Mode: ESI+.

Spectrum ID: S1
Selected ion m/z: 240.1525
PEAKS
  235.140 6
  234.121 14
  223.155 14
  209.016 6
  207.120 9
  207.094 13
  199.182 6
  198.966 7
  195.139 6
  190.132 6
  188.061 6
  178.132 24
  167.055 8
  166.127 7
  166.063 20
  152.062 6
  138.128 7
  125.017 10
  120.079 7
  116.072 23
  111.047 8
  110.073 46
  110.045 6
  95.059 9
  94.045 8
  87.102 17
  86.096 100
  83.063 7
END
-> Best ion formula, uncertain: C12H22N3S+. Much of the strong signal is not assigned to this ion. RT = 93 s

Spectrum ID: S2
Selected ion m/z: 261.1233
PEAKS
  261.123 100 <C14H17N2O3+ precursor>
  253.104 6
  244.168 16
  233.129 14
  219.123 8
  195.109 10
  185.113 7
  178.920 6
  175.125 8
  171.110 17
  157.131 20
  154.073 23 <C7H10N2O2+•>
  147.110 8
  137.081 13
  136.076 58
  134.088 7
  130.065 10 <C9H8N+>
  129.100 9
  120.080 75 <C8H10N+>
  119.038 6
  116.071 82 <C5H10NO2+>
  107.049 44 <C7H7O+>
  105.045 9 <C6H5N2+>
  103.053 9 <C8H7+>
  99.057 6
  98.060 13 <C5H8NO+>
  93.076 6
  86.097 14 <C5H12N+>
END
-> [M+H]+ of C14H16N2O3; probably cyclo(tyrosyl-prolyl), O=C1NC(Cc2ccc(O)cc2)C(=O)N2CCCC12 or a near isomer. Likely class: Carboxylic acids and derivatives. A better scan would help confirm this. Estimated probability 0.85. RT = 93 s.
Structure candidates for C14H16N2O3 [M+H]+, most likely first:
- cyclo(tyrosyl-prolyl), O=C1NC(Cc2ccc(O)cc2)C(=O)N2CCCC12: 85%
- not listed: 15%

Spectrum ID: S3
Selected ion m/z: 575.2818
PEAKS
  575.283 100 <C27H39N6O8+ precursor>
  573.294 7
  572.333 7
  516.763 6
  470.236 6 <C21H34N4O8+•>
  429.218 6
  428.213 38 <C18H30N5O7+>
  342.178 6
  332.169 7 <C15H26NO7+>
  331.162 30
  315.172 7 <C23H23O+>
  314.172 9
  246.134 8
  245.128 41 <C14H17N2O2+>
  244.133 7 <C15H18NO2+>
  226.119 13 <C10H16N3O3+>
  221.100 5
  218.139 6
  217.132 25
  217.081 12 <C8H13N2O5+>
  216.125 5 <C13H16N2O+•>
  216.096 11 <C6H12N6O3+•>
  198.126 6 <C14H16N+>
  173.135 5
  120.080 35 <C8H10N+>
  115.086 9 <C5H11N2O+>
  98.062 7
  86.095 7
END
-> [M+H]+ of C27H38N6O8; probably NC(=O)CCC(NC(=O)C1CCCN1C(=O)C1CCCN1C(=O)C(N)Cc1ccccc1)C(=O)NC(CO)C(=O)O or a near isomer. Likely class: Polypeptides. Estimated probability 0.73. RT = 90 s.
Structure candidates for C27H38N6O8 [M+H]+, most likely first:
- NC(=O)CCC(NC(=O)C1CCCN1C(=O)C1CCCN1C(=O)C(N)Cc1ccccc1)C(=O)NC(CO)C(=O)O: 73%
- not listed: 27%

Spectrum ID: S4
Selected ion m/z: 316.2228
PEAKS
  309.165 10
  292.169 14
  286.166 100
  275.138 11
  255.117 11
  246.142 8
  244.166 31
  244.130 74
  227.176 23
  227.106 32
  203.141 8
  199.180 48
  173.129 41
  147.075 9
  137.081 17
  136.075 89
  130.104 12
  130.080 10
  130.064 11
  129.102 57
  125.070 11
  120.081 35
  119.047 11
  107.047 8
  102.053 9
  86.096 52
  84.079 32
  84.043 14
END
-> The ion is C15H30N3O4+. A better scan would help confirm this. RT = 92 s

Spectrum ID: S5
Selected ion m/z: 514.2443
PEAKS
  514.246 100 <C21H36N7O6S+ precursor>
  477.204 2
  421.236 2 <C20H33N6O2S+ loss of CH3NO4>
  414.932 2
  388.730 2
  335.147 2
  318.085 2 <C10H16N5O5S+>
  317.104 3 <C14H21O6S+>
  316.933 2
  299.095 2 <C14H19O5S+>
  272.164 2
  255.148 9
  244.132 2 <C15H18NO2+>
  215.135 1
  215.066 1
  213.122 2 <C10H17N2O3+>
  175.117 4
  167.080 15 <C6H9N5O+•>
  158.090 3
  141.102 2 <C7H13N2O+>
  140.082 3 <C6H10N3O+>
  132.079 2
  129.101 3 <C6H13N2O+>
  129.037 1 <C6H9OS+>
  125.066 2
  115.087 3
  112.088 3
  84.959 2
END
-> Likely formula C21H35N7O6S ([M+H]+, ion C21H36N7O6S+). A better scan would help confirm this. Estimated probability 0.75. RT = 89 s

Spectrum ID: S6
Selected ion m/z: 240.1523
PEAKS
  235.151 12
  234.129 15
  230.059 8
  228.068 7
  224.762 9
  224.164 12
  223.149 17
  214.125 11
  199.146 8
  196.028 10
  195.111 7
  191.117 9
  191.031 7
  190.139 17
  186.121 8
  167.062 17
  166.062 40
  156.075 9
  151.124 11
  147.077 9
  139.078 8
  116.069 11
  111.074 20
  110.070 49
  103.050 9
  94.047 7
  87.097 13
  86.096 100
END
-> Small ions: 110.070 C5H8N3+, 86.096 C5H12N+. Formula: undetermined. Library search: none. RT = 92 s

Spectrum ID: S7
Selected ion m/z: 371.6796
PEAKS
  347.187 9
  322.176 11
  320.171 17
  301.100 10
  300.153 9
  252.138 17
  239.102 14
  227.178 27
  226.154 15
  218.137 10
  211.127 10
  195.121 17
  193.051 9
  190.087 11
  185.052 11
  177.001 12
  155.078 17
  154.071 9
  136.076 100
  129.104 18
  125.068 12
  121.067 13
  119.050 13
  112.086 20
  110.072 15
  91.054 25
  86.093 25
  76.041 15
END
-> Small ions: 136.076 C8H10NO+, 91.054 C7H7+. Formula: undetermined. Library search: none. RT = 94 s

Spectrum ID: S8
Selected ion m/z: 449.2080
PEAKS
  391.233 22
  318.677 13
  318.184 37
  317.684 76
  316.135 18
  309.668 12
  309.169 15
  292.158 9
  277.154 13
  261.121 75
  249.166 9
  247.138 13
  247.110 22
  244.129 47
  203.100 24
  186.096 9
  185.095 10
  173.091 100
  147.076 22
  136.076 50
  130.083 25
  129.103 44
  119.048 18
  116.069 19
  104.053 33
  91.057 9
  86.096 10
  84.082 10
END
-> Small ions: 147.076 C5H11N2O3+, 86.096 C5H12N+. Formula: undetermined. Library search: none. RT = 89 s

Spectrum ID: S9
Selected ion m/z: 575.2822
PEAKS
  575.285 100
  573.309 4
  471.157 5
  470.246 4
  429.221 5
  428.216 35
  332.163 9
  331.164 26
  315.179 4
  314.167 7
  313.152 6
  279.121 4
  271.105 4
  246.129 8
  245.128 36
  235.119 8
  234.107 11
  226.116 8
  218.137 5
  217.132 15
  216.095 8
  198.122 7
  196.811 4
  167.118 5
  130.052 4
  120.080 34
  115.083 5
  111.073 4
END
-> Small ions: 120.080 C8H10N+. Formula: undetermined. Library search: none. RT = 93 s

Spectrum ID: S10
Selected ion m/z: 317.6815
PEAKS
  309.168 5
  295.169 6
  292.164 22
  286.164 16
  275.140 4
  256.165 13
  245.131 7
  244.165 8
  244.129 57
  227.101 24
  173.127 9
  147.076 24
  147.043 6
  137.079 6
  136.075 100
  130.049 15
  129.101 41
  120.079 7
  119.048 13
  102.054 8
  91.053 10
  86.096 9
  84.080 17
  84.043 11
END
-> Small ions: 102.054 C4H8NO2+, 86.096 C5H12N+, 84.080 C5H10N+. Formula: undetermined. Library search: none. RT = 89 s

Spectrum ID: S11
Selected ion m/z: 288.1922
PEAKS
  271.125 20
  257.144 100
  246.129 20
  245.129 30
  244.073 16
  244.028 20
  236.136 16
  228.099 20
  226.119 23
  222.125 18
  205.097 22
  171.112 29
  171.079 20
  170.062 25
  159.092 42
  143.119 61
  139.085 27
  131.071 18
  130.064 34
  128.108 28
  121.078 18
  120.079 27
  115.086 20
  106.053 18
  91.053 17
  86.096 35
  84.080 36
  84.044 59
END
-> The ion is C13H26N3O4+. A better scan would help confirm this. RT = 91 s

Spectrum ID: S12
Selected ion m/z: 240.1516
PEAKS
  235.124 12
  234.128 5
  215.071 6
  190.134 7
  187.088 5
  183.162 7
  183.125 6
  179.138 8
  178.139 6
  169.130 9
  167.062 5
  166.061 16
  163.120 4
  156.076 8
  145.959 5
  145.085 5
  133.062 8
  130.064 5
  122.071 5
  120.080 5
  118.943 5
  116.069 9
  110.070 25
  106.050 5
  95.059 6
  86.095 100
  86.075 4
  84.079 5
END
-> Small ions: 122.071 C6H8N3+, 120.080 C8H10N+. Formula: undetermined. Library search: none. RT = 94 s

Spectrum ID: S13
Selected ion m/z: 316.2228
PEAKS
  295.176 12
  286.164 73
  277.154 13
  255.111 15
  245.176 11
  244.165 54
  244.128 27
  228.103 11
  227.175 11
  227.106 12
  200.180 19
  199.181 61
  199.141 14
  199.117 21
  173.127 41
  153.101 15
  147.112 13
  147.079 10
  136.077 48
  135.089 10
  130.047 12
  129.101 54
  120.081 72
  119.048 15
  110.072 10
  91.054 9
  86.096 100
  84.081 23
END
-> The ion is C15H30N3O4+. A better scan would help confirm this. RT = 93 s

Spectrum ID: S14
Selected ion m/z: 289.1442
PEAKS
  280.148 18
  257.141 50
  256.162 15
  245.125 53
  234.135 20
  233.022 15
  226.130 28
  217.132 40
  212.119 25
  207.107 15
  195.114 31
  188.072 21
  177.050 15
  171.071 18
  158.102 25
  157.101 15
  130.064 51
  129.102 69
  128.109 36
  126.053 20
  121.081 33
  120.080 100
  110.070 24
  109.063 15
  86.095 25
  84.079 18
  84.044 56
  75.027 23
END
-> Neutral losses: C5H8O4 to 157.101. Small ions: 130.064 C9H8N+, 120.080 C8H10N+, 84.044 C4H6NO+. Formula: undetermined. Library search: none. RT = 94 s

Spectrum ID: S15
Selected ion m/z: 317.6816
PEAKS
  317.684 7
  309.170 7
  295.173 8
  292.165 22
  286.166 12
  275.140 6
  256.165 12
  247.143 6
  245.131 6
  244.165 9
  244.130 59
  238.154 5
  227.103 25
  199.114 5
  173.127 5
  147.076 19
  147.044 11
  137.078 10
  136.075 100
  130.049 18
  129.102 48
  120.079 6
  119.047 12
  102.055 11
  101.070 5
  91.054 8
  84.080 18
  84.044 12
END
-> Small ions: 91.054 C7H7+, 84.080 C5H10N+, 84.044 C4H6NO+. Formula: undetermined. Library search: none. RT = 88 s

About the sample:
MS platform: maXis
Study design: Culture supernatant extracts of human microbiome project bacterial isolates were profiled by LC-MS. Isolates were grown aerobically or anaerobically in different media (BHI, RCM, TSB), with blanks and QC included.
This injection: method: C18 reverse phase, positive ESI, maXis Impact HD; run type: blank
Title: HMP cultures full set
Tags: bacteria, cultures, gut
